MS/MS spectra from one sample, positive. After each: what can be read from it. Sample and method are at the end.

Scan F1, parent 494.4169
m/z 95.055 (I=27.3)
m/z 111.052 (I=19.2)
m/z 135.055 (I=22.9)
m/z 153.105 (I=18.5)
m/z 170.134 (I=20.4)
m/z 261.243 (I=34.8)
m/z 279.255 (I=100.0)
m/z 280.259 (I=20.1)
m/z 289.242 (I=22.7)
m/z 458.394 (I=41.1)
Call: Mass differences fit 2 H2O to 458.394. Observed at 258 s.

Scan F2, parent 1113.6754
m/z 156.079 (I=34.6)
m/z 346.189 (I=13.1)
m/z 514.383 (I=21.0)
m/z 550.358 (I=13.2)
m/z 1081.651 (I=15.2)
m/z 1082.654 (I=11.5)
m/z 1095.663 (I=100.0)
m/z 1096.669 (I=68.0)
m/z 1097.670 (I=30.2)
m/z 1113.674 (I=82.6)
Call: Mass differences fit H2O to 1095.663. Observed at 258 s.

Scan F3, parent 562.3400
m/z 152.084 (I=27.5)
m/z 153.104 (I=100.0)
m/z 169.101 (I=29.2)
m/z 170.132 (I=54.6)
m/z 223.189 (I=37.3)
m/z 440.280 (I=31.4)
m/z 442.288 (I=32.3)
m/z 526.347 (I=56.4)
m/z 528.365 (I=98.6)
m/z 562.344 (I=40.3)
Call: Fragments with one fitting formula: 169.101 C13H13+. Observed at 266 s.

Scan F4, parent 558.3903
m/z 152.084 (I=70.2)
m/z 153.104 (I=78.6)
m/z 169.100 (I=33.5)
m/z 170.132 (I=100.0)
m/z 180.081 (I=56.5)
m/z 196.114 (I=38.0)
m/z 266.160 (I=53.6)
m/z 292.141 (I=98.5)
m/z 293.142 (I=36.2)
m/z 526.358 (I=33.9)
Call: Unknown. Observed at 267 s.

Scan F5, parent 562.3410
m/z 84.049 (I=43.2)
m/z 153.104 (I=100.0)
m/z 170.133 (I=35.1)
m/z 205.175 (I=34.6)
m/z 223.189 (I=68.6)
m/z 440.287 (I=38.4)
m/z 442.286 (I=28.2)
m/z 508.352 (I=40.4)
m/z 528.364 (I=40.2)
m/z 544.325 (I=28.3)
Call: Unknown. Observed at 269 s.

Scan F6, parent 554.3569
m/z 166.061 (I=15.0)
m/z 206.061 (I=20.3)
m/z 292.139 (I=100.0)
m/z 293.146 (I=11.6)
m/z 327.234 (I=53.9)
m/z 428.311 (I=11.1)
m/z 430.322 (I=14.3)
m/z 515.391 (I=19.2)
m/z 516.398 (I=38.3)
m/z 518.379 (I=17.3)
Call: Mass differences fit HCl to 518.379. Observed at 279 s.

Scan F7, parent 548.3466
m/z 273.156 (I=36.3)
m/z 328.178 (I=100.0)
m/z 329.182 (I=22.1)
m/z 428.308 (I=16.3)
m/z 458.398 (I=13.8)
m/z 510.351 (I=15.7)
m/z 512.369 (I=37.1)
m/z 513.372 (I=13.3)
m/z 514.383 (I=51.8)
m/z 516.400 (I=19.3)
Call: Mass differences fit HCl to 512.369. Observed at 281 s.

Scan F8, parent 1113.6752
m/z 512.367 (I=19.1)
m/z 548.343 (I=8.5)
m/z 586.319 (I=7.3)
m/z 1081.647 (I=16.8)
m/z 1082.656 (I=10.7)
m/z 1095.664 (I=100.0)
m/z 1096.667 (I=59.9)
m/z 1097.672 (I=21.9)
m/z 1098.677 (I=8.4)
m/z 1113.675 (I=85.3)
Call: Mass differences fit H2O to 1095.664, CH4O to 1081.647. Observed at 287 s.

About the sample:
Sample origin: Moorena bouillonii
Mass spectrometer: impact HD
This injection: latitude and longitude as deposited: 13.44 N, 144.64 E; shrimp association: nonshrimp; extract: dichloromethane-methanol (2:1); material: cyanobacterial biomass; setting: Guam
Project: Moorena bouillonii extracts
Repository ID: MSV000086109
